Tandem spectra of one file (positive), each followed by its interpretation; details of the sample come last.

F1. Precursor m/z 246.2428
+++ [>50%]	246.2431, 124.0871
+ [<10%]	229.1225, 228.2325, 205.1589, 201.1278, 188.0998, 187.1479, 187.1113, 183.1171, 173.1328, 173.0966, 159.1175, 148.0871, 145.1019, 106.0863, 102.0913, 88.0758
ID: The ion is C14H32NO2+. A better scan would help confirm this. Elutes at 436 s.

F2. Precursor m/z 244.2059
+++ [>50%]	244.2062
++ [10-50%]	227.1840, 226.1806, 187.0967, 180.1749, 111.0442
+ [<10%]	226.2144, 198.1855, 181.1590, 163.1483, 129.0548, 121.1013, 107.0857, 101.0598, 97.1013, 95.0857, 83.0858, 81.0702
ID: Ion C17H26N+, likely [M+H]+ of C17H25N; structure open. Elutes at 436 s.

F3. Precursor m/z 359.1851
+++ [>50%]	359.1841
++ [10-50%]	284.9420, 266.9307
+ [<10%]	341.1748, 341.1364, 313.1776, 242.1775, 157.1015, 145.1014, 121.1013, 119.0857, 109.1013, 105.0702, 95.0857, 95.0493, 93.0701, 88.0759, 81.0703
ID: Best ion formula, uncertain: C21H27O5+. (p = 0.86). Elutes at 441 s.
Possible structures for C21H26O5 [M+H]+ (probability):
- C=C1OCC2=C1CCC1(C)C2CC2OC23C(O)C2(C(C)C)OC2C2OC213 8%
- CC(C)C1CC2OC23C2(C)CCC4=C(COC4=O)C2CC2OC23C12CO2 6%
- not listed 86%
Peak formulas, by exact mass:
- m/z 359.1841 C21H27O5+ (precursor)
- m/z 341.1748 C21H25O4+ loss of H2O
- m/z 157.1015 C12H13+
- m/z 145.1014 C11H13+
- m/z 121.1013 C9H13+
- m/z 119.0857 C9H11+
- m/z 109.1013 C8H13+
- m/z 105.0702 C8H9+
- m/z 95.0857 C7H11+
- m/z 95.0493 C6H7O+
- m/z 93.0701 C7H9+
- m/z 81.0703 C6H9+

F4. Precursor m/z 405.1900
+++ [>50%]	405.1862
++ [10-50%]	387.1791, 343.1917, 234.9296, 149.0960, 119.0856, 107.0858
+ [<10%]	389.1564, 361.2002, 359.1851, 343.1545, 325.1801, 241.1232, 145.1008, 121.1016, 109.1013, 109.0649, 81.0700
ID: Precursor loses H2O to 387.1791, CO2 to 361.2002, CH2O2 to 359.1851. Fragments with one fitting formula: 145.1008 C11H13+, 121.1016 C9H13+, 119.0856 C9H11+, 109.1013 C8H13+, 107.0858 C8H11+, 81.0700 C6H9+. Elutes at 441 s.

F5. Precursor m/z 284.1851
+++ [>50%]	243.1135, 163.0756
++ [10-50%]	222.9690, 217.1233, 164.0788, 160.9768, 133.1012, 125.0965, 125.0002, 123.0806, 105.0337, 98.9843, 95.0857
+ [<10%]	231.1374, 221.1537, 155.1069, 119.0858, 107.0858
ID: Best ion formula, uncertain: C15H26NO4+. Much of the strong signal is not assigned to this ion. Elutes at 439 s.

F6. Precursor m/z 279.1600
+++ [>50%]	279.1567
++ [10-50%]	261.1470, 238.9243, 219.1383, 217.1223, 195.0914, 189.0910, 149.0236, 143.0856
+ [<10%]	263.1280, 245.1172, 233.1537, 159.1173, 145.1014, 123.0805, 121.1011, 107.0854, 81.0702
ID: Precursor loses CH2O2 to 233.1537, C2H4O2 to 219.1383. Fragments with one fitting formula: 159.1173 C12H15+, 145.1014 C11H13+, 143.0856 C11H11+, 121.1011 C9H13+, 107.0854 C8H11+, 81.0702 C6H9+. Elutes at 447 s.

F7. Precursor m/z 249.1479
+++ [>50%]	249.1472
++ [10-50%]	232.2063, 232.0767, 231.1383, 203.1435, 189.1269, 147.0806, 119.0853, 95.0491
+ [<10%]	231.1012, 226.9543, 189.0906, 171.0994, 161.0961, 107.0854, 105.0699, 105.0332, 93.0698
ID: Ion C15H21O3+, likely [M+H]+ of C15H20O3; structure open. (p = 0.75). Elutes at 455 s.
Peak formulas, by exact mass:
- m/z 249.1472 C15H21O3+ (precursor)
- m/z 231.1383 C15H19O2+ loss of H2O
- m/z 203.1435 C14H19O+ loss of CH2O2
- m/z 189.1269 C13H17O+ loss of C2H4O2
- m/z 189.0906 C12H13O2+ loss of C3H8O
- m/z 161.0961 C11H13O+ loss of C4H8O2
- m/z 147.0806 C10H11O+
- m/z 119.0853 C9H11+
- m/z 107.0854 C8H11+
- m/z 105.0699 C8H9+
- m/z 105.0332 C7H5O+
- m/z 95.0491 C6H7O+
- m/z 93.0698 C7H9+

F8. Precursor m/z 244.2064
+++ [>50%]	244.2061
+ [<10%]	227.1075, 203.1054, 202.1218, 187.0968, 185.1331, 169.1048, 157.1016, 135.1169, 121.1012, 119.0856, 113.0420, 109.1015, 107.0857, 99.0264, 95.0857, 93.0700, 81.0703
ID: Best ion formula, uncertain: C17H26N+. Elutes at 461 s.

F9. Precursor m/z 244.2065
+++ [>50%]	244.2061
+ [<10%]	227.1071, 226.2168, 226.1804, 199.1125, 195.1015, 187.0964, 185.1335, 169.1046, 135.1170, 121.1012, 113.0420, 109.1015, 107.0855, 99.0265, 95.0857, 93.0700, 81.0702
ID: Best ion formula, uncertain: C17H26N+. Elutes at 455 s.

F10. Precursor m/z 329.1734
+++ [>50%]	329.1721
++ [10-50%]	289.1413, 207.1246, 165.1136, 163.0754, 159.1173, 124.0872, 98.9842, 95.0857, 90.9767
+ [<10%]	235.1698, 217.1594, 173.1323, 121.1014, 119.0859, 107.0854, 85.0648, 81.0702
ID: Fragments with one fitting formula: 173.1323 C13H17+, 159.1173 C12H15+, 121.1014 C9H13+, 119.0859 C9H11+, 107.0854 C8H11+, 95.0857 C7H11+, 81.0702 C6H9+. Elutes at 460 s.

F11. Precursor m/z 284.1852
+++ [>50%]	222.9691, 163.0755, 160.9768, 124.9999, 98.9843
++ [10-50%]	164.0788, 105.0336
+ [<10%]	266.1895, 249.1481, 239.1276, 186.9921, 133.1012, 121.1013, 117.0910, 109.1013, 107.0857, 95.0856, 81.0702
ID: Best ion formula, uncertain: C15H26NO4+. Much of the strong signal is not assigned to this ion. Elutes at 445 s.

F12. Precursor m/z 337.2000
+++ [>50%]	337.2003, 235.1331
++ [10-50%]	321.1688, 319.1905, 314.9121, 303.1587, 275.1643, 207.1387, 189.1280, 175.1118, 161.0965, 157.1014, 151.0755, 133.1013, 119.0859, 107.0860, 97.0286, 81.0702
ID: Ion C19H29O5+, likely [M+H]+ of C19H28O5; structure open. (p = 0.89). Elutes at 443 s.
Peak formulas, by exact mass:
- m/z 337.2003 C19H29O5+ (precursor)
- m/z 321.1688 C18H25O5+ loss of CH4
- m/z 319.1905 C19H27O4+ loss of H2O
- m/z 303.1587 C18H23O4+ loss of CH6O
- m/z 275.1643 C17H23O3+ loss of C2H6O2
- m/z 235.1331 C14H19O3+
- m/z 207.1387 C13H19O2+
- m/z 189.1280 C13H17O+
- m/z 175.1118 C12H15O+
- m/z 161.0965 C11H13O+
- m/z 157.1014 C12H13+
- m/z 151.0755 C9H11O2+
- m/z 133.1013 C10H13+
- m/z 119.0859 C9H11+
- m/z 107.0860 C8H11+
- m/z 97.0286 C5H5O2+
- m/z 81.0702 C6H9+

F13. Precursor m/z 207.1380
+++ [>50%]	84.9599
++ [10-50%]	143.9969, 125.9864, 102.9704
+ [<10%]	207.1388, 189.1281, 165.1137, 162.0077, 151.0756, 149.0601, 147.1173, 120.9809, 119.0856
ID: The ion is C13H19O2+. A better scan would help confirm this. Much of the strong signal is not assigned to this ion. Elutes at 447 s.

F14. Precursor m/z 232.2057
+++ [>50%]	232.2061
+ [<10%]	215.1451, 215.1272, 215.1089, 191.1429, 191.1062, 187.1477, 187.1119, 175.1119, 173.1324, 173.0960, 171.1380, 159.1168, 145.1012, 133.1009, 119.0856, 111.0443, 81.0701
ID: Precursor loses C2H7N to 187.1477, C3H9N to 173.1324. Fragments with one fitting formula: 173.1324 C13H17+, 159.1168 C12H15+, 145.1012 C11H13+, 133.1009 C10H13+, 119.0856 C9H11+, 81.0701 C6H9+. Elutes at 446 s.

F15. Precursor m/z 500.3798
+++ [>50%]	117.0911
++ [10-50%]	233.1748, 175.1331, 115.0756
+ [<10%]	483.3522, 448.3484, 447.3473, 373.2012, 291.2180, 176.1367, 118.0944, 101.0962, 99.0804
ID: Likely PPG (8), CC(O)COC(C)COC(C)COC(C)COC(C)COC(C)COC(C)COC(C)CO (C24H50O9, [M+NH4]+). (p = 0.77). Elutes at 461 s.
Possible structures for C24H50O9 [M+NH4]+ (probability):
- PPG (8), CC(O)COC(C)COC(C)COC(C)COC(C)COC(C)COC(C)COC(C)CO 77%
- OCCCOCCCOCCCOCCCOCCCOCCCOCCCOCCCO 5%
- CC(O)COC(C)COC(C)COC(C)COCC(C)OCC(C)OCC(C)OCC(C)O 4%
- not listed 14%
Peak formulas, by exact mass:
- m/z 483.3522 C24H51O9+ loss of NH3
- m/z 233.1748 C12H25O4+
- m/z 175.1331 C9H19O3+
- m/z 117.0911 C6H13O2+
- m/z 115.0756 C6H11O2+

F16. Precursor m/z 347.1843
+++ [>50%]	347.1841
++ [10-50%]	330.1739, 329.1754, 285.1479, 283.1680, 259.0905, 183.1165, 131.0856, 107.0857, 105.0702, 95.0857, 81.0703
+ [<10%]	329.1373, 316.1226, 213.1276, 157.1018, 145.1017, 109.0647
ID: Ion C20H27O5+, likely [M+H]+ of C20H26O5; structure open. (p = 0.72). Elutes at 446 s.
Peak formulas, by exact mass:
- m/z 347.1841 C20H27O5+ (precursor)
- m/z 329.1754 C20H25O4+ loss of H2O
- m/z 285.1479 C18H21O3+ loss of C2H6O2
- m/z 283.1680 C19H23O2+ loss of CH2O2 + H2O
- m/z 213.1276 C15H17O+
- m/z 183.1165 C14H15+
- m/z 157.1018 C12H13+
- m/z 145.1017 C11H13+
- m/z 131.0856 C10H11+
- m/z 109.0647 C7H9O+
- m/z 107.0857 C8H11+
- m/z 105.0702 C8H9+
- m/z 95.0857 C7H11+
- m/z 81.0703 C6H9+

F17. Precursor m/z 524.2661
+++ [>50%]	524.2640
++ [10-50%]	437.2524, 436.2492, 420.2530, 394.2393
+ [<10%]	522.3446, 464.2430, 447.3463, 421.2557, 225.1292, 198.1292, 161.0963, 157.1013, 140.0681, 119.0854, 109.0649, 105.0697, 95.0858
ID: Fragments with one fitting formula: 157.1013 C12H13+, 119.0854 C9H11+, 105.0697 C8H9+, 95.0858 C7H11+. Elutes at 460 s.

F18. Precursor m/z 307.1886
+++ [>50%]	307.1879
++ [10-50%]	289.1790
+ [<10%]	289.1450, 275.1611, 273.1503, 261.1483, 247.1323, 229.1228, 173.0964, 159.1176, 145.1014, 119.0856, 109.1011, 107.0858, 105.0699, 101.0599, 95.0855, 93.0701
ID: Precursor loses H2O to 289.1790, C2H6O to 261.1483. Ranked ion formulas (unconfirmed): C18H27O4+ (90% of fragment height). Under C18H27O4+: fragments: 289.1790 C18H25O3+, 273.1503 C17H21O3+, 261.1483 C16H21O3+, 247.1323 C15H19O3+, 229.1228 C15H17O2+, 173.0964 C12H13O+, 159.1176 C12H15+, 145.1014 C11H13+, 119.0856 C9H11+, 109.1011 C8H13+, 107.0858 C8H11+, 105.0699 C8H9+, 101.0599 C5H9O2+, 95.0855 C7H11+, 93.0701 C7H9+. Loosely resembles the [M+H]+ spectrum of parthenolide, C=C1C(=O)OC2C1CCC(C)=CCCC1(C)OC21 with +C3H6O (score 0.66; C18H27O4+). Elutes at 458 s.

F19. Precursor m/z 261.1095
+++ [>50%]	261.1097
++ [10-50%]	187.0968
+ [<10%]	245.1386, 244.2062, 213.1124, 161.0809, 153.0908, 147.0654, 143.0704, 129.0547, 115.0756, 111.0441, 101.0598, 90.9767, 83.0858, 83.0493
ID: Best ion formula, uncertain: C13H18NaO4+. (p = 0.53). Elutes at 435 s.
Peak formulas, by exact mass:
- m/z 261.1097 C13H18NaO4+ (precursor)
- m/z 213.1124 C11H17O4+ loss of C2HNa
- m/z 187.0968 C9H15O4+ loss of C4H3Na
- m/z 161.0809 C7H13O4+
- m/z 153.0908 C9H13O2+
- m/z 147.0654 C6H11O4+
- m/z 143.0704 C7H11O3+
- m/z 129.0547 C6H9O3+
- m/z 115.0756 C6H11O2+
- m/z 111.0441 C6H7O2+
- m/z 101.0598 C5H9O2+
- m/z 83.0858 C6H11+
- m/z 83.0493 C5H7O+

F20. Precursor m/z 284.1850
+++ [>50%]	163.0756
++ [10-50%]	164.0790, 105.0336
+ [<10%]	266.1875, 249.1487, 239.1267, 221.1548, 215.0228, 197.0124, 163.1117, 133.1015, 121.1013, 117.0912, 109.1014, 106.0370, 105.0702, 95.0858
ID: Best ion formula, uncertain: C15H26NO4+. Much of the strong signal is not assigned to this ion. Elutes at 450 s.

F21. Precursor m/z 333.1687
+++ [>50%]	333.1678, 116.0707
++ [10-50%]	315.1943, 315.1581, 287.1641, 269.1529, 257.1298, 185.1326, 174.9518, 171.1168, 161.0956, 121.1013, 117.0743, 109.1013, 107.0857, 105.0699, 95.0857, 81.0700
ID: Best ion formula, uncertain: C19H25O5+. (p = 0.66). Elutes at 440 s.
Peak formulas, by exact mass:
- m/z 333.1678 C19H25O5+ (precursor)
- m/z 315.1581 C19H23O4+ loss of H2O
- m/z 287.1641 C18H23O3+ loss of CH2O2
- m/z 269.1529 C18H21O2+ loss of CH2O2 + H2O
- m/z 185.1326 C14H17+
- m/z 171.1168 C13H15+
- m/z 161.0956 C11H13O+
- m/z 121.1013 C9H13+
- m/z 109.1013 C8H13+
- m/z 107.0857 C8H11+
- m/z 105.0699 C8H9+
- m/z 95.0857 C7H11+
- m/z 81.0700 C6H9+

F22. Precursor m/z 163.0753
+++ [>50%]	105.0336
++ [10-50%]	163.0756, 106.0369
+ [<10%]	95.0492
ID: Ion C10H11O2+, likely [M+H]+ of C10H10O2; structure open. (p = 0.85). Elutes at 439 s.
Possible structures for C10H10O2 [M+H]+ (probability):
- Allyl benzoate, C=CCOC(=O)c1ccccc1 18%
- Benzoylacetone, CC(=O)CC(=O)c1ccccc1 18%
- 1-(7-methoxycyclohepta-1,3,4,6-tetraen-1-yl)ethanone, COC1=CC=C=CC=C1C(C)=O 13%
- not listed 51%
Peak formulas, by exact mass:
- m/z 163.0756 C10H11O2+ (precursor)
- m/z 105.0336 C7H5O+ loss of C3H6O

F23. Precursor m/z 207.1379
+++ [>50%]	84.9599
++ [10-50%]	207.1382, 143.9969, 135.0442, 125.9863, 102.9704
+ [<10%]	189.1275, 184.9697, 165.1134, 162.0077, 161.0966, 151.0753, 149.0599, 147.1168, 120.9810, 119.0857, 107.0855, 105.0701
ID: The ion is C13H19O2+. A better scan would help confirm this. Much of the strong signal is not assigned to this ion. Elutes at 438 s.

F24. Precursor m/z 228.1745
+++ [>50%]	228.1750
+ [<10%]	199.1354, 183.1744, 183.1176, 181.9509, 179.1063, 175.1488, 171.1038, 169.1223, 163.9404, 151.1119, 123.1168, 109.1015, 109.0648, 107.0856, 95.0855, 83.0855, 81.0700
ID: Best ion formula, uncertain: C16H22N+. Elutes at 453 s.

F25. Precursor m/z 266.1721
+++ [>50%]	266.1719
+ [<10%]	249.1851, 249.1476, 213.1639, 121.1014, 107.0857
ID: Best ion formula, uncertain: C13H25NNaO3+. This ion alone may not settle the call. (p = 0.68). Elutes at 445 s.
Peak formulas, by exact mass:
- m/z 266.1719 C13H25NNaO3+ (precursor)
- m/z 249.1476 C13H22NaO3+ loss of NH3
- m/z 121.1014 C9H13+
- m/z 107.0857 C8H11+

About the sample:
Source given for the study: environmental samples
Mass spectrometer: Q Exactive
Study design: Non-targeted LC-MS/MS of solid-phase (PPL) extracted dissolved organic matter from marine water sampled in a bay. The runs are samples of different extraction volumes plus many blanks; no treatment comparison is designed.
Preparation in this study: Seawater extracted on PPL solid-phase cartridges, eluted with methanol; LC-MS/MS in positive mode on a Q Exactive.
Extract: PPL solid-phase extraction
Method: positive mode
Material: seawater dissolved organic matter
Study: Marine DOM Hawaii K-Bay Survey
